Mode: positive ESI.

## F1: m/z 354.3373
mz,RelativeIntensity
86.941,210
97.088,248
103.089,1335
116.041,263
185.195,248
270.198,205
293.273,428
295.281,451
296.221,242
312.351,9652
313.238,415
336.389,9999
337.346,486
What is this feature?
Best ion formula, uncertain: C22H44NO2+. This scan alone may not settle the call. Much of the strong signal is not assigned to this ion. RT = 623 s

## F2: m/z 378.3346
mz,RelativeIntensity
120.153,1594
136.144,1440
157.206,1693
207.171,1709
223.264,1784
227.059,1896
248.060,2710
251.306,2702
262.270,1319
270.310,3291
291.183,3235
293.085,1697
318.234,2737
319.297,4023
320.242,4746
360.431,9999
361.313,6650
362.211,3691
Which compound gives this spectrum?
Best ion formula, uncertain: C22H45NNaO2+. Another ion of the same compound would help confirm this. Much of the strong signal is not assigned to this ion. RT = 623 s

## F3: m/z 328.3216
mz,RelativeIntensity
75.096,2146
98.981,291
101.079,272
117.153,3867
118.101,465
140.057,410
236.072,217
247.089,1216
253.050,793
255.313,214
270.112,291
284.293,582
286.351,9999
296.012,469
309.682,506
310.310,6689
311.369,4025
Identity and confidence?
Best ion formula, uncertain: C20H42NO2+. Much of the strong signal is not assigned to this ion. RT = 625 s

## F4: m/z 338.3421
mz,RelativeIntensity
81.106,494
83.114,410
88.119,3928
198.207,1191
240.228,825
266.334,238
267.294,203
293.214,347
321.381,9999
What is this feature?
Best ion formula, uncertain: C22H44NO+. This scan alone may not settle the call. Much of the strong signal is not assigned to this ion. RT = 628 s

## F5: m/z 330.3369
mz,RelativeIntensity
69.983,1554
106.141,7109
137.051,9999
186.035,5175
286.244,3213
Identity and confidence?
Ion formula C20H44NO2+; adduct and structure open. Much of the strong signal is not assigned to this ion. RT = 630 s

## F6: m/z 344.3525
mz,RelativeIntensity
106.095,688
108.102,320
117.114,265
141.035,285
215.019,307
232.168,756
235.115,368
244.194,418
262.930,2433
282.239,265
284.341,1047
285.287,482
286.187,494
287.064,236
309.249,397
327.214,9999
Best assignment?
Best ion formula, uncertain: C21H46NO2+. Much of the strong signal is not assigned to this ion. RT = 630 s

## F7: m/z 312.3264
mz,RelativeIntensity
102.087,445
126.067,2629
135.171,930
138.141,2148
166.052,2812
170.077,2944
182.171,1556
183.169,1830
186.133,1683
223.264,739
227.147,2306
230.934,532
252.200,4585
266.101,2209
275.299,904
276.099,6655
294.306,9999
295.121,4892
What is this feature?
Ion formula C20H42NO+; adduct and structure open. This scan alone may not settle the call. Much of the strong signal is not assigned to this ion. RT = 631 s

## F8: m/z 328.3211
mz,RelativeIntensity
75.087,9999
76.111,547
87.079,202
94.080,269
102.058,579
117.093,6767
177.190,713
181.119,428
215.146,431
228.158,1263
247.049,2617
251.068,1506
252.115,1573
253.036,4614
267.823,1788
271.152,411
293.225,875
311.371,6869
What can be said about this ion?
Best ion formula, uncertain: C20H42NO2+. Much of the strong signal is not assigned to this ion. RT = 635 s

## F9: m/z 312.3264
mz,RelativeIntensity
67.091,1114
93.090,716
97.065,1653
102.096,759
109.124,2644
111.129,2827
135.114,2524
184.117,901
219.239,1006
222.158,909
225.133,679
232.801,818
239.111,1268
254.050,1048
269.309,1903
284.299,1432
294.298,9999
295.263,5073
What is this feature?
Best ion formula, uncertain: C20H42NO+. This scan alone may not settle the call. Much of the strong signal is not assigned to this ion. RT = 641 s

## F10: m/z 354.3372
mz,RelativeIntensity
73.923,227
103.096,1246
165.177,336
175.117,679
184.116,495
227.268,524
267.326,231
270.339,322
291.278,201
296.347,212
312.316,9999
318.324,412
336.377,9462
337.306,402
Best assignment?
Best ion formula, uncertain: C22H44NO2+. This scan alone may not settle the call. Much of the strong signal is not assigned to this ion. RT = 642 s

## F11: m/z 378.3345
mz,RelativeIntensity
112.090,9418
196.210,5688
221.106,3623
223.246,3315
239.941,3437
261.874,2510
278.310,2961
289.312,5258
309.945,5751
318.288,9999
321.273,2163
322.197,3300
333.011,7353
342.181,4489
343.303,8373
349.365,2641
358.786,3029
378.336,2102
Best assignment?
Best ion formula, uncertain: C22H45NNaO2+. Another ion of the same compound would help confirm this. Much of the strong signal is not assigned to this ion. RT = 643 s

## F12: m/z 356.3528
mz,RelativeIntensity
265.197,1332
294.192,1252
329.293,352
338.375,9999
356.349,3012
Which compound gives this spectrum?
Ion formula C22H46NO2+; adduct and structure open. Much of the strong signal is not assigned to this ion. RT = 645 s

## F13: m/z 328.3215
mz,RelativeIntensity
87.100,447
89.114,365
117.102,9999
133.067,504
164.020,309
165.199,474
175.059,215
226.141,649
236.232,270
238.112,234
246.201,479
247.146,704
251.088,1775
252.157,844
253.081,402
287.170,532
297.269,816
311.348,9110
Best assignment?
Ion formula C20H42NO2+; adduct and structure open. Much of the strong signal is not assigned to this ion. RT = 646 s

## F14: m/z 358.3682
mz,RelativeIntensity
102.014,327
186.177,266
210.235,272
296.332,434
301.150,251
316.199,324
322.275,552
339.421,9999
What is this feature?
Best ion formula, uncertain: C22H48NO2+. Much of the strong signal is not assigned to this ion. RT = 647 s

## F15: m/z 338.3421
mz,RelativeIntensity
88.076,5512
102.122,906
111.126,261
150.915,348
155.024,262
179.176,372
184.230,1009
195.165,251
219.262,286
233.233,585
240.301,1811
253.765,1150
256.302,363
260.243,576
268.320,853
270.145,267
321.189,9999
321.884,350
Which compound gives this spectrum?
Best ion formula, uncertain: C22H44NO+. This scan alone may not settle the call. Much of the strong signal is not assigned to this ion. RT = 648 s

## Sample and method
Source: Homo sapiens
Acquired on: LTQ Orbitrap Velos
Study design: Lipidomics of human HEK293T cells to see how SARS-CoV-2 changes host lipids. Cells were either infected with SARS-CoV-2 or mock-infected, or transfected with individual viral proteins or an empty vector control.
Material: cells
Strain: HEK293T
Time: 48 h
Treatment: viral protein NSP1 plasmid
Project: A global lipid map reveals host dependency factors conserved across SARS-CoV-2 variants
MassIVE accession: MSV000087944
